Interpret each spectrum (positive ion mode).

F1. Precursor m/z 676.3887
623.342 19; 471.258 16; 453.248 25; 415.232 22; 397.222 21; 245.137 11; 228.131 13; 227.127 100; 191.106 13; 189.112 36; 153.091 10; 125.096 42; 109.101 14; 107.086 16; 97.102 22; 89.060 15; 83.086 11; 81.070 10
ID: Ranked ion formulas (unconfirmed): C33H58NO13+ 0.54. If right, neutral C33H54O13, [M+NH4]+. Assuming C33H58NO13+: peaks explained: 623.342 C33H51O11+, 471.258 C24H39O9+, 453.248 C24H37O8+, 415.232 C21H35O8+, 397.222 C21H33O7+, 227.127 C12H19O4+, 191.106 C12H15O2+, 189.112 C9H17O4+, 153.091 C9H13O2+, 125.096 C8H13O+, 109.101 C8H13+, 107.086 C8H11+, 97.102 C7H13+, 89.060 C4H9O2+, 83.086 C6H11+, 81.070 C6H9+. It comes off at 295 s.

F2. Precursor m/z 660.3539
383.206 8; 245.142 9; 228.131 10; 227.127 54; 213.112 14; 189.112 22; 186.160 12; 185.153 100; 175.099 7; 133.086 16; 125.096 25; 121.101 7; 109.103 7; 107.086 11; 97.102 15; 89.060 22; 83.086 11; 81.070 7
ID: Ranked ion formulas (unconfirmed): C39H50NO8+ 0.16. Fragments with one fitting formula: 125.096 C8H13O+, 121.101 C9H13+, 107.086 C8H11+, 97.102 C7H13+, 89.060 C4H9O2+, 83.086 C6H11+, 81.070 C6H9+. Possible markers: 89.060 (polyethylene glycol unit). It comes off at 294 s.

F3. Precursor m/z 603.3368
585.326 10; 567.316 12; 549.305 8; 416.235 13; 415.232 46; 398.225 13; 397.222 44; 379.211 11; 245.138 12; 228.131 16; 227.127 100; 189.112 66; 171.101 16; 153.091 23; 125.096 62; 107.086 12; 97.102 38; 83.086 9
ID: Tentative composition C30H51O12+. It comes off at 294 s.
Assigned peaks: 83.086: C6H11+ | 97.102: C7H13+ | 107.086: C8H11+ | 125.096: C8H13O+ | 153.091: C9H13O2+ | 171.101: C9H15O3+ | 189.112: C9H17O4+ | 227.127: C12H19O4+ | 245.138: C12H21O5+ | 379.211: C21H31O6+ | 397.222: C21H33O7+ | 415.232: C21H35O8+ | 549.305: C30H45O9+ (3 H2O lost) | 567.316: C30H47O10+ (2 H2O lost) | 585.326: C30H49O11+ (H2O lost)

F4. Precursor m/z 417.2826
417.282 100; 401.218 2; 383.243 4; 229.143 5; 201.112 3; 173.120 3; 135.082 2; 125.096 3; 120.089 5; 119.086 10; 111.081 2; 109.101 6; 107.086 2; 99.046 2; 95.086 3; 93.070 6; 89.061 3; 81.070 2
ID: Fragments with one fitting formula: 125.096 C8H13O+, 119.086 C9H11+, 111.081 C7H11O+, 109.101 C8H13+, 107.086 C8H11+, 95.086 C7H11+, 93.070 C7H9+, 81.070 C6H9+. It comes off at 291 s.

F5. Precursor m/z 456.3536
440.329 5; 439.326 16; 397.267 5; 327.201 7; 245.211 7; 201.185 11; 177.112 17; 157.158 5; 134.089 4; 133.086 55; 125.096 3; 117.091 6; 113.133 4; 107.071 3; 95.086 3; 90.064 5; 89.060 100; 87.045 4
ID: Tentatively CCCCCCCCOCCOCCOCCOCCOCCOCCOCCO (C22H46O8, [M+NH4]+). It comes off at 290 s.
Assigned peaks: 89.060: C4H9O2+ | 117.091: C6H13O2+ | 157.158: C10H21O+ | 177.112: C8H17O4+ | 201.185: C12H25O2+ | 245.211: C14H29O3+ | 327.201: C14H31O8+ | 439.326: C22H47O8+ (NH3 lost)
Chance of each structure for C22H46O8 [M+NH4]+: CCCCCCCCOCCOCCOCCOCCOCCOCCOCCO, p=50% | CCCCC(CC)COCCOCCOCCOCCOCCOCCOCCO, p=7% | not listed, p=43%

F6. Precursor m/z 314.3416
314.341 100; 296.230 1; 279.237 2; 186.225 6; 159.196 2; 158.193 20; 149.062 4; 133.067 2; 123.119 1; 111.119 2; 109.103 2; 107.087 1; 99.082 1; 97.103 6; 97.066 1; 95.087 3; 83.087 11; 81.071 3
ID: The ion is C20H44NO+. A better scan would help confirm this. It comes off at 291 s.

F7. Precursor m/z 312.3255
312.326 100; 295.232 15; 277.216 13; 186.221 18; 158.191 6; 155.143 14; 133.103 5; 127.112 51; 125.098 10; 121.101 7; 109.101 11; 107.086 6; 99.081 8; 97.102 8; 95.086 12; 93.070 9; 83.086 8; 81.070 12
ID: Tentative composition C20H42NO+. It comes off at 296 s.
Assigned peaks: 81.070: C6H9+ | 83.086: C6H11+ | 93.070: C7H9+ | 95.086: C7H11+ | 97.102: C7H13+ | 99.081: C6H11O+ | 107.086: C8H11+ | 109.101: C8H13+ | 121.101: C9H13+ | 127.112: C8H15O+ | 155.143: C10H19O+ | 158.191: C10H24N+ | 186.221: C12H28N+ | 312.326: precursor

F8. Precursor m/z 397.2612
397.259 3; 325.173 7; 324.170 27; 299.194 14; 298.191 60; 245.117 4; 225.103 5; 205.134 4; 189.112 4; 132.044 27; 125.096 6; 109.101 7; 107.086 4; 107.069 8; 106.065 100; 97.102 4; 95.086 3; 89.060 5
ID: Ion C23H33N4O2+, likely [M+H]+ of C23H32N4O2; structure open. Class: Benzene and substituted derivatives. It comes off at 291 s.
Assigned peaks: 106.065: C7H8N+ | 109.101: C8H13+ | 125.096: C8H13O+ | 132.044: C8H6NO+ | 205.134: C12H17N2O+ | 225.103: C14H13N2O+ | 298.191: C18H24N3O+ (C5H9NO lost) | 324.170: C19H22N3O2+ (C4H11N lost) | 397.259: precursor
Chance of each structure for C23H32N4O2 [M+H]+: CCCCNC(=O)Nc1ccc(Cc2ccc(NC(=O)NCCCC)cc2)cc1, p=43% | CC(C)CNC(=O)Nc1ccc(Cc2ccc(NC(=O)NCC(C)C)cc2)cc1, p=5% | not listed, p=52%

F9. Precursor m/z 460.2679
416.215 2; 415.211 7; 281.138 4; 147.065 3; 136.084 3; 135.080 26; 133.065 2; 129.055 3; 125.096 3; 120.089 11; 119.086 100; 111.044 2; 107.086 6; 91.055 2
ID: Tentative composition C25H35N5NaO2+. A better scan would help confirm this. It comes off at 294 s.
Assigned peaks: 107.086: C8H11+ | 119.086: C9H11+ | 135.080: C9H11O+ | 415.211: C23H28N4NaO2+ (C2H7N lost)

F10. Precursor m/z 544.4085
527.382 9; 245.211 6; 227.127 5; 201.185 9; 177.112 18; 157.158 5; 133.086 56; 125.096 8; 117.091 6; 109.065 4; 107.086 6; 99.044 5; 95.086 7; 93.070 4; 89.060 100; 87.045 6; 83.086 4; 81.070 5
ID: Fragments with one fitting formula: 157.158 C10H21O+, 125.096 C8H13O+, 117.091 C6H13O2+, 107.086 C8H11+, 99.044 C5H7O2+, 95.086 C7H11+, 89.060 C4H9O2+, 87.045 C4H7O2+. Possible markers: 89.060 (polyethylene glycol unit). It comes off at 291 s.

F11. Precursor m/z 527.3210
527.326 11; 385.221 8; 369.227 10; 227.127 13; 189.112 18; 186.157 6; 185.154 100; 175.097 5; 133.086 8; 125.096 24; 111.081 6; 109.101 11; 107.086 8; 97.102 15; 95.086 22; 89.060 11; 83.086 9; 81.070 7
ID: Ranked ion formulas (unconfirmed): C28H47O9+ 0.88. Assuming C28H47O9+: peaks explained: 385.221 C20H33O7+, 369.227 C20H33O6+, 227.127 C12H19O4+, 189.112 C9H17O4+, 185.154 C11H21O2+, 175.097 C8H15O4+, 125.096 C8H13O+, 111.081 C7H11O+, 109.101 C8H13+, 107.086 C8H11+, 97.102 C7H13+, 95.086 C7H11+, 89.060 C4H9O2+, 83.086 C6H11+, 81.070 C6H9+. It comes off at 295 s.

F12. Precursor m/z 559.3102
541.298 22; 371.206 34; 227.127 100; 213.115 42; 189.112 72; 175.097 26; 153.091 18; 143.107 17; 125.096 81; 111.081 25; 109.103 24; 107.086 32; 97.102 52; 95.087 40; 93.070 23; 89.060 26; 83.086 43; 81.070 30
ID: Fragments with one fitting formula: 143.107 C8H15O2+, 125.096 C8H13O+, 111.081 C7H11O+, 107.086 C8H11+, 97.102 C7H13+, 93.070 C7H9+, 89.060 C4H9O2+, 83.086 C6H11+, 81.070 C6H9+. Possible markers: 89.060 (polyethylene glycol unit). It comes off at 292 s.

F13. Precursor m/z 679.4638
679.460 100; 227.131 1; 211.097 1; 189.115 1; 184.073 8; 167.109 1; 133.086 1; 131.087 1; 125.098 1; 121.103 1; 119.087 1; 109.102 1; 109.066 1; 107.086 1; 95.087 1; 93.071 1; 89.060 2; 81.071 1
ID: Fragments with one fitting formula: 109.102 C8H13+, 107.086 C8H11+, 89.060 C4H9O2+. Possible markers: 89.060 (polyethylene glycol unit). It comes off at 290 s.

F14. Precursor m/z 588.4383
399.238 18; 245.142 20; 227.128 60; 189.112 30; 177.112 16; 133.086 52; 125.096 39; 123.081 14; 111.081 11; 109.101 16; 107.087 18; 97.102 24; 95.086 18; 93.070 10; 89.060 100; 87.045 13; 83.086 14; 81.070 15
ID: Fragments with one fitting formula: 125.096 C8H13O+, 123.081 C8H11O+, 111.081 C7H11O+, 109.101 C8H13+, 97.102 C7H13+, 95.086 C7H11+, 93.070 C7H9+, 89.060 C4H9O2+, 87.045 C4H7O2+, 83.086 C6H11+, 81.070 C6H9+. Possible markers: 89.060 (polyethylene glycol unit). It comes off at 292 s.

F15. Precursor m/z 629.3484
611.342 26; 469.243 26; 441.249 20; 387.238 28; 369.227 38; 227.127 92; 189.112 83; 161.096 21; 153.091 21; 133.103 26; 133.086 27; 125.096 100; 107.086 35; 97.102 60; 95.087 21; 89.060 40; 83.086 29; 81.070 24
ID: Ranked ion formulas (unconfirmed): C30H54NaO12+ 0.08. Fragments with one fitting formula: 125.096 C8H13O+, 107.086 C8H11+, 97.102 C7H13+, 89.060 C4H9O2+, 83.086 C6H11+, 81.070 C6H9+. Possible markers: 89.060 (polyethylene glycol unit). It comes off at 296 s.

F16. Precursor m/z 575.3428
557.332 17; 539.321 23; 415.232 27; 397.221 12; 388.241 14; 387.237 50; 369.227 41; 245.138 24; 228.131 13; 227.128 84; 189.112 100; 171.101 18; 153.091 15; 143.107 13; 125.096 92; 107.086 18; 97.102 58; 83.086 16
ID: Tentative composition C29H51O11+. It comes off at 290 s.
Assigned peaks: 83.086: C6H11+ | 97.102: C7H13+ | 107.086: C8H11+ | 125.096: C8H13O+ | 143.107: C8H15O2+ | 153.091: C9H13O2+ | 171.101: C9H15O3+ | 189.112: C9H17O4+ | 227.128: C12H19O4+ | 245.138: C12H21O5+ | 369.227: C20H33O6+ | 387.237: C20H35O7+ | 397.221: C21H33O7+ | 415.232: C21H35O8+ | 539.321: C29H47O9+ (2 H2O lost) | 557.332: C29H49O10+ (H2O lost)

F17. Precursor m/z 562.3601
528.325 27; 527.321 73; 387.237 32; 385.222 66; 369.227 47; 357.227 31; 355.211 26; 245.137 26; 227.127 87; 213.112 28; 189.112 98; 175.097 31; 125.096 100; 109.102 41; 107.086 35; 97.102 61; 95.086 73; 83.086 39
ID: Tentative composition C28H52NO10+. It comes off at 296 s.
Assigned peaks: 83.086: C6H11+ | 95.086: C7H11+ | 97.102: C7H13+ | 107.086: C8H11+ | 109.102: C8H13+ | 125.096: C8H13O+ | 175.097: C8H15O4+ | 189.112: C9H17O4+ | 213.112: C11H17O4+ | 227.127: C12H19O4+ | 355.211: C19H31O6+ | 357.227: C19H33O6+ | 369.227: C20H33O6+ | 385.222: C20H33O7+ | 387.237: C20H35O7+ | 527.321: C28H47O9+ (H2O + NH3 lost)

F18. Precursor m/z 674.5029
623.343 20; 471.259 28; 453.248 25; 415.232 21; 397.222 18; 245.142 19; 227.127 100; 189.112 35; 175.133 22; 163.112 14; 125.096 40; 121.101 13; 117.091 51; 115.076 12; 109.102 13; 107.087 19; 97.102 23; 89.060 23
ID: Tentatively PPG (11), CC(O)COC(C)COC(C)COC(C)COC(C)COC(C)COC(C)COC(C)COC(C)COC(C)COC(C)CO (C33H68O12, [M+NH4]+). A better scan would help confirm this. It comes off at 293 s.
Assigned peaks: 89.060: C4H9O2+ | 97.102: C7H13+ | 109.102: C8H13+ | 115.076: C6H11O2+ | 117.091: C6H13O2+ | 121.101: C9H13+ | 125.096: C8H13O+ | 163.112: C11H15O+ | 175.133: C9H19O3+ | 189.112: C9H17O4+ | 227.127: C12H19O4+ | 245.142: C15H19NO2+•
Chance of each structure for C33H68O12 [M+NH4]+: PPG (11), CC(O)COC(C)COC(C)COC(C)COC(C)COC(C)COC(C)COC(C)COC(C)COC(C)COC(C)CO, p=55% | not listed, p=45%

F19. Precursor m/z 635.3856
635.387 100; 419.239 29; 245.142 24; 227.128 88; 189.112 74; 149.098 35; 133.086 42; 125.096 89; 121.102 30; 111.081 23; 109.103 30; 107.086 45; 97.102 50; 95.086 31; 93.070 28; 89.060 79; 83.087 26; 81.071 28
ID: Tentative composition C31H56NO12+. What was isolated is the M+1 isotope of that ion. It comes off at 293 s.

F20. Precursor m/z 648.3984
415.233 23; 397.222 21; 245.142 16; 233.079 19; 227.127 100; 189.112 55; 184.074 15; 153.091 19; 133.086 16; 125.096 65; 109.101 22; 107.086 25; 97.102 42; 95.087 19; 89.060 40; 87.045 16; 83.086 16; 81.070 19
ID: Tentative composition C32H58NO12+. It comes off at 293 s.
Assigned peaks: 81.070: C6H9+ | 83.086: C6H11+ | 87.045: C4H7O2+ | 89.060: C4H9O2+ | 97.102: C7H13+ | 107.086: C8H11+ | 109.101: C8H13+ | 125.096: C8H13O+ | 153.091: C9H13O2+ | 184.074: C9H12O4+• | 189.112: C9H17O4+ | 227.127: C12H19O4+ | 245.142: C15H19NO2+• | 397.222: C21H33O7+ | 415.233: C21H35O8+

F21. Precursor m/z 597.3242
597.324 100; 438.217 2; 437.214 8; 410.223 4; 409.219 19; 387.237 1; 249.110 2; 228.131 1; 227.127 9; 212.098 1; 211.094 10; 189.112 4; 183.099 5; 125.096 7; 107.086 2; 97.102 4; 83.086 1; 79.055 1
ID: Tentative composition C29H50NaO11+. It comes off at 290 s.
Assigned peaks: 79.055: C6H7+ | 83.086: C6H11+ | 97.102: C7H13+ | 107.086: C8H11+ | 125.096: C8H13O+ | 183.099: C8H16NaO3+ | 189.112: C9H17O4+ | 211.094: C9H16NaO4+ | 227.127: C12H19O4+ | 249.110: C12H18NaO4+ | 387.237: C20H35O7+ | 409.219: C20H34NaO7+ | 437.214: C21H34NaO8+ | 597.324: precursor

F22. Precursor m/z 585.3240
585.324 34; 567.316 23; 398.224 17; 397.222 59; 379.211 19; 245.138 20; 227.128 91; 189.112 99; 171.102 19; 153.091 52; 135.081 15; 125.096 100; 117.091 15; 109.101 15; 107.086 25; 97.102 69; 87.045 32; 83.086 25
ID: Tentative composition C30H49O11+. It comes off at 292 s.
Assigned peaks: 83.086: C6H11+ | 87.045: C4H7O2+ | 97.102: C7H13+ | 107.086: C8H11+ | 109.101: C8H13+ | 117.091: C6H13O2+ | 125.096: C8H13O+ | 135.081: C9H11O+ | 153.091: C9H13O2+ | 171.102: C9H15O3+ | 189.112: C9H17O4+ | 227.128: C12H19O4+ | 245.138: C12H21O5+ | 379.211: C21H31O6+ | 397.222: C21H33O7+ | 567.316: C30H47O10+ (H2O lost) | 585.324: precursor

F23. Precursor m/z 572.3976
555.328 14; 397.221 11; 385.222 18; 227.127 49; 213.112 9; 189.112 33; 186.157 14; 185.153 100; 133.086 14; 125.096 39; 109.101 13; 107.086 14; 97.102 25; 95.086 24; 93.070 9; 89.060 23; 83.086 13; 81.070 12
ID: Tentative composition C27H58NO11+. A better scan would help confirm this. It comes off at 296 s.
Assigned peaks: 81.070: C6H9+ | 83.086: C6H11+ | 89.060: C4H9O2+ | 93.070: C7H9+ | 95.086: C7H11+ | 97.102: C7H13+ | 107.086: C8H11+ | 109.101: C8H13+ | 125.096: C8H13O+ | 185.153: C11H21O2+ | 189.112: C9H17O4+ | 213.112: C11H17O4+ | 227.127: C12H19O4+
Chance of each structure for C27H54O11 [M+NH4]+: CCCCCCCCC(=O)OCCOCCOCCOCCOCCOCCOCCOCCOCCO, p=45% | not listed, p=55%

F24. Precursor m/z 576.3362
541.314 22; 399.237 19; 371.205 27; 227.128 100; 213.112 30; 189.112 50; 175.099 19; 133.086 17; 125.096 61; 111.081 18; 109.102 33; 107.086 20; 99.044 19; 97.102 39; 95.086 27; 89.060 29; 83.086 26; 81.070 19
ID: Ranked ion formulas (unconfirmed): C28H50NO11+ 0.38. Fragments with one fitting formula: 125.096 C8H13O+, 111.081 C7H11O+, 109.102 C8H13+, 107.086 C8H11+, 99.044 C5H7O2+, 97.102 C7H13+, 95.086 C7H11+, 89.060 C4H9O2+, 83.086 C6H11+, 81.070 C6H9+. Possible markers: 89.060 (polyethylene glycol unit). It comes off at 295 s.

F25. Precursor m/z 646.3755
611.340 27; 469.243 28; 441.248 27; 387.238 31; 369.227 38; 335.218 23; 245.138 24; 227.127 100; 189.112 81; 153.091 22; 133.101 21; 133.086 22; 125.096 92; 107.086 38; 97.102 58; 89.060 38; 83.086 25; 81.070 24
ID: Ranked ion formulas (unconfirmed): C30H57NNaO12+ 0.13. Precursor loses H2O + NH3 to 611.340. Fragments with one fitting formula: 125.096 C8H13O+, 107.086 C8H11+, 97.102 C7H13+, 89.060 C4H9O2+, 83.086 C6H11+, 81.070 C6H9+. Possible markers: 89.060 (polyethylene glycol unit). It comes off at 296 s.

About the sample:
Listed for the study as a whole: Homo sapiens, environmental samples
MS platform: Orbitrap (Q-Exactive)
Study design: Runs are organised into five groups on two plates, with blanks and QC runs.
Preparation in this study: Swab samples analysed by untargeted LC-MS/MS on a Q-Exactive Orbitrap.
Material: swab
